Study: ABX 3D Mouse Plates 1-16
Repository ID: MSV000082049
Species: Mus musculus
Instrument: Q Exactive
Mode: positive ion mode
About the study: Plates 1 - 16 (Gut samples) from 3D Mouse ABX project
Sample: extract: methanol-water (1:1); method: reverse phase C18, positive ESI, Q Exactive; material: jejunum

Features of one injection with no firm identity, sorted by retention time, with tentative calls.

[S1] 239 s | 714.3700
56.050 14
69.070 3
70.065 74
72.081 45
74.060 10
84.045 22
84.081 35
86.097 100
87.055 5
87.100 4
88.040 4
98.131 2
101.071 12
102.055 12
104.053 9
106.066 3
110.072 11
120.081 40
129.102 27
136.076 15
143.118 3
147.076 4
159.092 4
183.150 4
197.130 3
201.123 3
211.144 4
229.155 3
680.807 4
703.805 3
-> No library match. No confident formula. Low-mass fragments fit 136.076 C8H10NO+, 120.081 C8H10N+, 110.072 C5H8N3+, 102.055 C4H8NO2+, 101.071 C4H9N2O+, 87.055 C3H7N2O+, 86.097 C5H12N+, 84.081 C5H10N+, 84.045 C4H6NO+, 74.060 C3H8NO+, 72.081 C4H10N+, 70.065 C4H8N+, 56.050 C3H6N+. Possible markers: 120.081 (phenylalanine immonium), 86.097 (leucine or isoleucine immonium), 84.081 (lysine or pipecolate immonium).

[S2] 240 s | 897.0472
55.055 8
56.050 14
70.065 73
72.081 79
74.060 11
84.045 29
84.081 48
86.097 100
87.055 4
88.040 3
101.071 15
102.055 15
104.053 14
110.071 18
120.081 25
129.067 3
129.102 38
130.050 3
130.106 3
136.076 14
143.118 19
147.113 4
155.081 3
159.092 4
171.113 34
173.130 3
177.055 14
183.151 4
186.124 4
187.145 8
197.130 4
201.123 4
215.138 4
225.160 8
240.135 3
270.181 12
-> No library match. No confident formula. Low-mass fragments fit 171.113 C8H15N2O2+, 143.118 C7H15N2O+, 136.076 C8H10NO+, 120.081 C8H10N+, 110.071 C5H8N3+, 102.055 C4H8NO2+, 101.071 C4H9N2O+, 86.097 C5H12N+, 84.081 C5H10N+, 84.045 C4H6NO+, 74.060 C3H8NO+, 72.081 C4H10N+, 70.065 C4H8N+, 56.050 C3H6N+, 55.055 C4H7+. Possible markers: 120.081 (phenylalanine immonium), 110.071 (histidine immonium), 86.097 (leucine or isoleucine immonium).

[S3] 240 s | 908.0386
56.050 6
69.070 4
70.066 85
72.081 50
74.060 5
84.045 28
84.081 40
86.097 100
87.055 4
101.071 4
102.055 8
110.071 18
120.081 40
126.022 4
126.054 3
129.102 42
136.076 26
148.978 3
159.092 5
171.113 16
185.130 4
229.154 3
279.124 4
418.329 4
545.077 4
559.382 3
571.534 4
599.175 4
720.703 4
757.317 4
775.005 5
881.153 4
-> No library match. No confident formula. Low-mass fragments fit 171.113 C8H15N2O2+, 136.076 C8H10NO+, 120.081 C8H10N+, 110.071 C5H8N3+, 102.055 C4H8NO2+, 86.097 C5H12N+, 84.081 C5H10N+, 84.045 C4H6NO+, 72.081 C4H10N+, 70.066 C4H8N+, 56.050 C3H6N+. Possible markers: 136.076 (tyrosine immonium), 120.081 (phenylalanine immonium), 110.071 (histidine immonium).

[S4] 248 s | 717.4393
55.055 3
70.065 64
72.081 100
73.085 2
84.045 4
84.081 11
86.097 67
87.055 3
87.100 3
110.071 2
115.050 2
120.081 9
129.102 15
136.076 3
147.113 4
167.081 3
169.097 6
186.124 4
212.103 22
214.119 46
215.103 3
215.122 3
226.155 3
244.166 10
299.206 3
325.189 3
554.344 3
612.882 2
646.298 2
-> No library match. Candidate ion formulas, none certain: C33H61N6O11+, score 0.13. Low-mass fragments fit 169.097 C8H13N2O2+, 120.081 C8H10N+, 86.097 C5H12N+, 84.081 C5H10N+, 72.081 C4H10N+, 70.065 C4H8N+. Possible markers: 86.097 (leucine or isoleucine immonium), 70.065 (proline immonium).

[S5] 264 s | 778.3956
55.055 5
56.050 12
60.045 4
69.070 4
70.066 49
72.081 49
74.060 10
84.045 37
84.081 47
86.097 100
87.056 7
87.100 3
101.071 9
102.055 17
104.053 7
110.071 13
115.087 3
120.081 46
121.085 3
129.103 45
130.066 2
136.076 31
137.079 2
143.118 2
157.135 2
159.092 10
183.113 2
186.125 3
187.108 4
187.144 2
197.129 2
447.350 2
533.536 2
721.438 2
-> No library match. No confident formula. Low-mass fragments fit 159.092 C10H11N2+, 136.076 C8H10NO+, 120.081 C8H10N+, 110.071 C5H8N3+, 102.055 C4H8NO2+, 101.071 C4H9N2O+, 87.056 C3H7N2O+, 86.097 C5H12N+, 84.081 C5H10N+, 84.045 C4H6NO+, 74.060 C3H8NO+, 72.081 C4H10N+, 70.066 C4H8N+, 56.050 C3H6N+. Possible markers: 136.076 (tyrosine immonium), 120.081 (phenylalanine immonium), 86.097 (leucine or isoleucine immonium).

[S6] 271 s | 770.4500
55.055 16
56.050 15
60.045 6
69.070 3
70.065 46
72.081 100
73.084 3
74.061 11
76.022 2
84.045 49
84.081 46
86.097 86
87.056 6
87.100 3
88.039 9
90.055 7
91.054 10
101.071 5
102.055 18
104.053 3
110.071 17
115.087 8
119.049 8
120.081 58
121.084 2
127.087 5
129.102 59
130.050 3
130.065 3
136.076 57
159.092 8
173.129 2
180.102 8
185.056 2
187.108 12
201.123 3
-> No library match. No confident formula. Low-mass fragments fit 159.092 C10H11N2+, 136.076 C8H10NO+, 127.087 C6H11N2O+, 120.081 C8H10N+, 115.087 C5H11N2O+, 110.071 C5H8N3+, 102.055 C4H8NO2+, 101.071 C4H9N2O+, 91.054 C7H7+, 90.055 C3H8NO2+, 88.039 C3H6NO2+, 87.056 C3H7N2O+, 86.097 C5H12N+, 84.081 C5H10N+, 84.045 C4H6NO+, 74.061 C3H8NO+, 72.081 C4H10N+, 70.065 C4H8N+, 60.045 C2H6NO+, 56.050 C3H6N+, 55.055 C4H7+. Possible markers: 136.076 (tyrosine immonium), 120.081 (phenylalanine immonium), 110.071 (histidine immonium).

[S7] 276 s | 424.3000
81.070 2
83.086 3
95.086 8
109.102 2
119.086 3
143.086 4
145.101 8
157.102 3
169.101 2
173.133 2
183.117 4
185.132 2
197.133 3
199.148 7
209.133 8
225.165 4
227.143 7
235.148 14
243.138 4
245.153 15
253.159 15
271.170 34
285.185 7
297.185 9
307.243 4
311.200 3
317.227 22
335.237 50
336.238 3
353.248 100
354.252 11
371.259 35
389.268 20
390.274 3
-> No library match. No confident formula. Low-mass fragments fit 145.101 C11H13+, 95.086 C7H11+.

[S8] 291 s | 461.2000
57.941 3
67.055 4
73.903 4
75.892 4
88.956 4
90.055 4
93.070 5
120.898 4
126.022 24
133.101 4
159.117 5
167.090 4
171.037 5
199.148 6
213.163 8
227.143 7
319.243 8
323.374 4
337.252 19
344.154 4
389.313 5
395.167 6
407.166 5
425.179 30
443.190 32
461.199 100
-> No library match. No confident formula. Precursor loses H2O to 443.190, 2 H2O to 425.179. Low-mass fragments fit 159.117 C12H15+, 133.101 C10H13+, 93.070 C7H9+, 90.055 C3H8NO2+, 67.055 C5H7+.

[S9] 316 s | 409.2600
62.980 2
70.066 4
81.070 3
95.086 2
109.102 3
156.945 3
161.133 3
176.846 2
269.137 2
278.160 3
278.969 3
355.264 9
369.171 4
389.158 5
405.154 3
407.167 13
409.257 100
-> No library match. No confident formula. Low-mass fragments fit 161.133 C12H17+, 109.102 C8H13+, 95.086 C7H11+, 81.070 C6H9+, 70.066 C4H8N+. Possible markers: 70.066 (proline immonium).

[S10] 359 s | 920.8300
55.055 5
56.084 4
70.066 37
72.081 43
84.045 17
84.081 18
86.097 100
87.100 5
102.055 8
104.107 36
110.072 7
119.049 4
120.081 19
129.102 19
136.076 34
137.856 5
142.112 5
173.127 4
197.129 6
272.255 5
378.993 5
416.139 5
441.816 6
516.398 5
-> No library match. No confident formula. Low-mass fragments fit 136.076 C8H10NO+, 120.081 C8H10N+, 110.072 C5H8N3+, 104.107 C5H14NO+, 102.055 C4H8NO2+, 86.097 C5H12N+, 84.081 C5H10N+, 84.045 C4H6NO+, 72.081 C4H10N+, 70.066 C4H8N+. Possible markers: 136.076 (tyrosine immonium), 120.081 (phenylalanine immonium), 104.107 (choline).

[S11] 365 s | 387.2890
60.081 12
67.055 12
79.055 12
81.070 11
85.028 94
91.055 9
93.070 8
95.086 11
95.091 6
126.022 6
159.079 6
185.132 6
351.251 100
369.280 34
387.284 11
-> Tentative composition C25H39O3+. Confidence 0.77.
Fragment ions: 67.055 C5H7+; 79.055 C6H7+; 81.070 C6H9+; 85.028 C4H5O2+; 91.055 C7H7+; 93.070 C7H9+; 95.086 C7H11+; 185.132 C14H17+; 369.280 C25H37O2+ loss of H2O

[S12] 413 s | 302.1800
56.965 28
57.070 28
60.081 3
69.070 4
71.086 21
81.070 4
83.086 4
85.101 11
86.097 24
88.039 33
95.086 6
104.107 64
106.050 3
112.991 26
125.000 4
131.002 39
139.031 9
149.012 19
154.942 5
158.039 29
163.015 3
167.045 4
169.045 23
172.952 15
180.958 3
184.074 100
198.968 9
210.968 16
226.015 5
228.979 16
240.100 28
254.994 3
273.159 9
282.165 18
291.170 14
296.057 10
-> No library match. No confident formula. Low-mass fragments fit 104.107 C5H14NO+, 95.086 C7H11+, 88.039 C3H6NO2+, 86.097 C5H12N+, 85.101 C6H13+, 71.086 C5H11+, 57.070 C4H9+. Possible markers: 104.107 (choline).

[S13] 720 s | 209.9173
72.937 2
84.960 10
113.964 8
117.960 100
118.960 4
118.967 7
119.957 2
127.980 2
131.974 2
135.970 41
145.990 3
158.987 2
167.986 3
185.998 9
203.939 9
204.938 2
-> Likely inorganic or metal-containing ion. Confidence 0.80.
